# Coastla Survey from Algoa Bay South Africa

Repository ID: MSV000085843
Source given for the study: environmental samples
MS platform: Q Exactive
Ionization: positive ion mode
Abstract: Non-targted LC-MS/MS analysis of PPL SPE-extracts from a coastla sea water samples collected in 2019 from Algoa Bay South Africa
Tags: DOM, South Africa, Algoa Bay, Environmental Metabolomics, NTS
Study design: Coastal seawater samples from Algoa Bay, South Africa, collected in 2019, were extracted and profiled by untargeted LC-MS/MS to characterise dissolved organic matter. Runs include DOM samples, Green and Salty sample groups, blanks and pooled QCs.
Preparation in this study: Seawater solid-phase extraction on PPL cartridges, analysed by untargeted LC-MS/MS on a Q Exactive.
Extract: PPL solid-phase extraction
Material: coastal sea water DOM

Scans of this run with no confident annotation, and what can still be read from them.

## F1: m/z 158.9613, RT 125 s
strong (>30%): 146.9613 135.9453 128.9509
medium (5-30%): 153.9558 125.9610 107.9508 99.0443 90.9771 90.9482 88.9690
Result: Reads as inorganic or metal-containing ion.

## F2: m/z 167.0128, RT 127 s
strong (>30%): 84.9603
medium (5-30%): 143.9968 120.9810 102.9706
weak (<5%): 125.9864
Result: Reads as inorganic or metal-containing ion.

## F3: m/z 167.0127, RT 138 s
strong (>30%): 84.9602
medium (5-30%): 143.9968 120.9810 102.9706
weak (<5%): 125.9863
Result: Reads as inorganic or metal-containing ion.

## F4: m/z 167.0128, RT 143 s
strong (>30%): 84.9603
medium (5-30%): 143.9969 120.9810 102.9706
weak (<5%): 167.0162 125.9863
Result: Reads as inorganic or metal-containing ion.

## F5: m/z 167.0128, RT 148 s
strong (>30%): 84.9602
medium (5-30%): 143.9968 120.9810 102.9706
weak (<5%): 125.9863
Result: Reads as inorganic or metal-containing ion.

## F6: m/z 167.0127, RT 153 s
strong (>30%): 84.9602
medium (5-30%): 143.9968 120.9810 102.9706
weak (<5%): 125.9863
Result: Reads as inorganic or metal-containing ion.

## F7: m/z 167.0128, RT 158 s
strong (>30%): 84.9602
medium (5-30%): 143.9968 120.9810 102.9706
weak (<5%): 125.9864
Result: Reads as inorganic or metal-containing ion.

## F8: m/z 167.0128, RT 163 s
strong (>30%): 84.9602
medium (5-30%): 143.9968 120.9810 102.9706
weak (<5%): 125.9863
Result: Reads as inorganic or metal-containing ion.

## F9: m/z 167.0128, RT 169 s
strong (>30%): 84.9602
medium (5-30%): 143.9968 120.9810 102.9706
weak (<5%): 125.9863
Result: Reads as inorganic or metal-containing ion.

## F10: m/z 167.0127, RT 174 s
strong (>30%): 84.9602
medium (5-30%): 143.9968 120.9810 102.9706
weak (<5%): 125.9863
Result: Reads as inorganic or metal-containing ion.

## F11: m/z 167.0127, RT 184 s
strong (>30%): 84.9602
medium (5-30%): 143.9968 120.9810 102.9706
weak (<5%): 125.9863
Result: Reads as inorganic or metal-containing ion.

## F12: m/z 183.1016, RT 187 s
strong (>30%): 131.9743 125.0598 [C7H9O2+ (C3H6O lost)] 113.9639 99.0445 [C5H7O2+ (C5H8O lost)]
medium (5-30%): 183.1016 [C10H15O3+ (precursor)] 165.0907 [C10H13O2+ (H2O lost)] 141.9586 137.0961 [C9H13O+ (CH2O2 lost)] 123.0806 [C8H11O+ (C2H4O2 lost)] 95.0860 [C7H11+ (C3H4O3 lost)]
Result: C10H15O3+; most likely C10H14O3 as [M+H]+. No structure assigned.

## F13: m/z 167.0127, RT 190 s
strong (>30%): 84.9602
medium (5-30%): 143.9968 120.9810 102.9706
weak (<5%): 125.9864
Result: Reads as inorganic or metal-containing ion.

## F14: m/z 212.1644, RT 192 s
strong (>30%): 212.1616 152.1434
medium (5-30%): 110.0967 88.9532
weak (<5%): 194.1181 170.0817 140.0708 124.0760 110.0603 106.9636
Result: Formula candidates: C12H22NO2+ (59% of fragment height). Under C12H22NO2+: fragment formulas: 152.1434 C10H18N+, 140.0708 C7H10NO2+, 124.0760 C7H10NO+, 110.0967 C7H12N+, 110.0603 C6H8NO+. Mass differences fit C2H4O2 to 152.1434.

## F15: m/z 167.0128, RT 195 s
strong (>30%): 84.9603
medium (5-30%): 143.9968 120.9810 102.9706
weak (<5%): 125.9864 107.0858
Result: Reads as inorganic or metal-containing ion.

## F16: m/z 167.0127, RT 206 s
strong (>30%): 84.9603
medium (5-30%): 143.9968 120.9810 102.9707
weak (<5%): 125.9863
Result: Reads as inorganic or metal-containing ion.

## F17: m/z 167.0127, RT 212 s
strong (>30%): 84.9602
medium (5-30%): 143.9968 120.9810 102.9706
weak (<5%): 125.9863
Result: Reads as inorganic or metal-containing ion.

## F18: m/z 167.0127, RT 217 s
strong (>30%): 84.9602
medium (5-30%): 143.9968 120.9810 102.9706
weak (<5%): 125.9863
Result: Reads as inorganic or metal-containing ion.

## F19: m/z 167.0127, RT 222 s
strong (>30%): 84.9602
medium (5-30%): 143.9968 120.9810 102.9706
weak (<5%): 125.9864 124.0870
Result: Reads as inorganic or metal-containing ion.

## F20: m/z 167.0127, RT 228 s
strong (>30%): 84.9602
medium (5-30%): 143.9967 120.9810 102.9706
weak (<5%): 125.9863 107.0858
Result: Reads as inorganic or metal-containing ion.

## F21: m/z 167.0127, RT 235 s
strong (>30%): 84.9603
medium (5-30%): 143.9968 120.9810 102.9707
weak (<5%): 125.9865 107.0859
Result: Reads as inorganic or metal-containing ion.

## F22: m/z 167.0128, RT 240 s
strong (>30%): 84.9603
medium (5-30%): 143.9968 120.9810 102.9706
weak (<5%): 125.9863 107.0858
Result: Reads as inorganic or metal-containing ion.

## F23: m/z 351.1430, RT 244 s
strong (>30%): 351.1443 [C18H23O7+ (precursor)]
medium (5-30%): 334.1291 333.1759 333.1352 319.1267 315.1230 [C18H19O5+ (2 H2O lost)] 305.1405 289.1425 255.1379 [C17H19O2+ (CH4O5 lost)] 171.0805 [C12H11O+ (C6H12O6 lost)]
Result: Tentative composition C18H23O7+.

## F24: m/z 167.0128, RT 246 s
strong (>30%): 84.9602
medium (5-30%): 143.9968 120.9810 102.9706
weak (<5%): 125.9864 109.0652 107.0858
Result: Reads as inorganic or metal-containing ion.

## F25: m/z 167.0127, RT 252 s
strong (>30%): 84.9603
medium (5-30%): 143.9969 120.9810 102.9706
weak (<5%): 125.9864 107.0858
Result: Reads as inorganic or metal-containing ion.

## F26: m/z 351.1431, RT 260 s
strong (>30%): 351.1434 [C18H23O7+ (precursor)]
medium (5-30%): 334.1320 333.1750 333.1367 319.1272 315.1589 245.1172 [C15H17O3+ (C3H6O4 lost)] 185.0962 [C13H13O+ (C5H10O6 lost)] 164.0702 157.1014 [C12H13+ (C6H10O7 lost)]
Result: Tentative composition C18H23O7+.

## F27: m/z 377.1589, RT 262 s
strong (>30%): 377.1611 [C20H25O7+ (precursor)]
medium (5-30%): 359.1530 359.1137 341.1772 331.1547 [C19H23O5+ (CH2O2 lost)] 313.1454 299.1287 [C18H19O4+ (C2H6O3 lost)] 253.1214 201.1032 119.0855 [C9H11+]
Result: Composition C20H25O7+; not identified further.

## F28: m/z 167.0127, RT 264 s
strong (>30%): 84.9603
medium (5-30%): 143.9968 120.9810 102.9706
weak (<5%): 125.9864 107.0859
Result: Reads as inorganic or metal-containing ion.

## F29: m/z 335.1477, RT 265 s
strong (>30%): 335.1507 [C18H23O6+ (precursor)]
medium (5-30%): 317.1423 317.1072 303.1360 299.1298 289.1449 [C17H21O4+ (CH2O2 lost)] 271.1339 [C17H19O3+ (CH2O2 + H2O lost)] 229.1225 [C15H17O2+ (C3H6O4 lost)] 215.1069 [C14H15O2+ (C4H8O4 lost)] 109.0654 [C7H9O+]
Result: Tentative composition C18H23O6+. This ion alone may not settle the call.

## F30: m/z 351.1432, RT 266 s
strong (>30%): 351.1436 [C18H23O7+ (precursor)] 319.1294
medium (5-30%): 333.1730 333.1365 315.1233 [C18H19O5+ (2 H2O lost)] 305.1405 287.1284 [C17H19O4+ (CH2O2 + H2O lost)] 227.1074 [C15H15O2+ (C3H8O5 lost)] 189.0909 [C12H13O2+ (C6H10O5 lost)] 135.0806
Result: C18H23O7+; most likely C18H22O7 as [M+H]+. No structure assigned.

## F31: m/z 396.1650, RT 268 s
strong (>30%): 396.1655 [C19H26NO8+ (precursor)] 379.1767 379.1357 378.1513 361.1660 361.1281 [C19H21O7+ (H2O + NH3 lost)] 343.1548 333.1345 [C18H21O6+ (CH5NO2 lost)] 315.1236 [C18H19O5+ (CH7NO3 lost)]
medium (5-30%): 315.1597
Result: C19H26NO8+; most likely C19H22O8 as [M+NH4]+. No structure assigned.

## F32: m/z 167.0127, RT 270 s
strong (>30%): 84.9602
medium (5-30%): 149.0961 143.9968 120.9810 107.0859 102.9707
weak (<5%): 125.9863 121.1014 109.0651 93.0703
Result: Reads as inorganic or metal-containing ion.

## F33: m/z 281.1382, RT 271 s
strong (>30%): 281.1378 [C15H21O5+ (precursor)] 263.1251 245.1164 217.1219 [C14H17O2+ (CH2O2 + H2O lost)] 203.1062 [C13H15O2+ (C2H6O3 lost)] 175.1119 [C12H15O+ (C3H6O4 lost)]
medium (5-30%): 235.1316 221.1153 161.0957 [C11H13O+ (C4H8O4 lost)] 147.0806 [C10H11O+ (C5H10O4 lost)]
Result: C15H21O5+; most likely C15H20O5 as [M+H]+. No structure assigned.

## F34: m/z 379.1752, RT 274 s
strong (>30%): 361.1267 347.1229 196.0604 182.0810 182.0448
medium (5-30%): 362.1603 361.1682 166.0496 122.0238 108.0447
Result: Composition C20H27O7+; not identified further. A better scan would help confirm this. Much of the strong signal is not assigned to this ion.
